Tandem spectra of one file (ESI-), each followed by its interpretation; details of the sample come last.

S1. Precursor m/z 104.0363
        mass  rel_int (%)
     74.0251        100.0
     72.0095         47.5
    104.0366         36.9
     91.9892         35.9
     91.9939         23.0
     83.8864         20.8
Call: Neutral losses: CH2O to 74.0251, CH4O to 72.0095. Low-mass fragments fit 74.0251 C2H4NO2-, 72.0095 C2H2NO2-. Eluted at 13.6 min. Energy setting: 53.

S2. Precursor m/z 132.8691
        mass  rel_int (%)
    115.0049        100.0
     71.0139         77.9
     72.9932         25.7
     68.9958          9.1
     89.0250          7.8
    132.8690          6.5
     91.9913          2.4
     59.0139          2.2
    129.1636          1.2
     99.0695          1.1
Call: Unassigned. The spectrum may be mixed. Eluted at 13.6 min. Energy setting: 53.

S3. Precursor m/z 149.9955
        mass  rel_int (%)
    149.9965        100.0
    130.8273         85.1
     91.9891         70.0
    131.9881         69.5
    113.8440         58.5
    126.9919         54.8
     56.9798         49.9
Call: Likely inorganic or metal-containing ion. (p = 0.65). Eluted at 13.7 min. Energy setting: 53.

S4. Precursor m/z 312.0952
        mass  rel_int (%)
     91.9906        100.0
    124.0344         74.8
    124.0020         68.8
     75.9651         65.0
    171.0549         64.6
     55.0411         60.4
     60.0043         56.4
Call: Ion formula probably C11H14N5O6-. This scan alone may not settle the call. Eluted at 13.6 min. Energy setting: 53.

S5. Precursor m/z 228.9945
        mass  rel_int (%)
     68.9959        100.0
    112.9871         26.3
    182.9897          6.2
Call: Ion formula probably C4H3F6O4-. (p = 0.84). Eluted at 13.5 min. Energy setting: 53.
Peak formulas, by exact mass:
  68.9959: CF3-
  182.9897: C3HF6O2- (loss of CH2O2)

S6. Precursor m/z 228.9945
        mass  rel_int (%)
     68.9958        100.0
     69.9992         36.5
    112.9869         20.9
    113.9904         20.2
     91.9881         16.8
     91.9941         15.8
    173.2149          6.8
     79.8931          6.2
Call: Ion formula probably C4H3F6O4-. This scan alone may not settle the call. Eluted at 13.6 min. Energy setting: 53.

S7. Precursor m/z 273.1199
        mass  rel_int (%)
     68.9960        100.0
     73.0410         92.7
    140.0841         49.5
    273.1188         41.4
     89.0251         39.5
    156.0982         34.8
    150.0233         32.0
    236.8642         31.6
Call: Ion formula probably C10H17N4O5-. (p = 0.60). Eluted at 13.7 min. Energy setting: 53.
Candidates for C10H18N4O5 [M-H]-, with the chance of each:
  Gly-Gln-Ala, CC(NC(=O)C(CCC(N)=O)NC(=O)CN)C(=O)O 9%
  H-Gln-Gln-OH, NC(=O)CCC(N)C(=O)NC(CCC(N)=O)C(=O)O 5%
  something else 86%
Peak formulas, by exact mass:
  73.0410: C2H5N2O-
  89.0251: C3H5O3-
  273.1188: C10H17N4O5- (precursor)

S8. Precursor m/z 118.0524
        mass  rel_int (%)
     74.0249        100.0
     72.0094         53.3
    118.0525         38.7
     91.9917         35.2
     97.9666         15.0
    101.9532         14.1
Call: Low-mass fragments fit 74.0249 C2H4NO2-, 72.0094 C2H2NO2-. Eluted at 13.5 min. Energy setting: 53.

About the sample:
Organism or sample type: Mus musculus
MS platform: Thermo Q Exactive Orbitrap
Preparation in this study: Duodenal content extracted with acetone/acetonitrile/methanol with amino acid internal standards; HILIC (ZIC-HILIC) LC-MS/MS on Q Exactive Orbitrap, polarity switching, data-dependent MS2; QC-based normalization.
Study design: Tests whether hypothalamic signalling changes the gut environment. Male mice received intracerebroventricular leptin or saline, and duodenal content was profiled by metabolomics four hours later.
Sample: time: 4 h after injection; treatment: vehicle (saline); material: duodenum intestinal content; treatment group: Vehicle
Dataset: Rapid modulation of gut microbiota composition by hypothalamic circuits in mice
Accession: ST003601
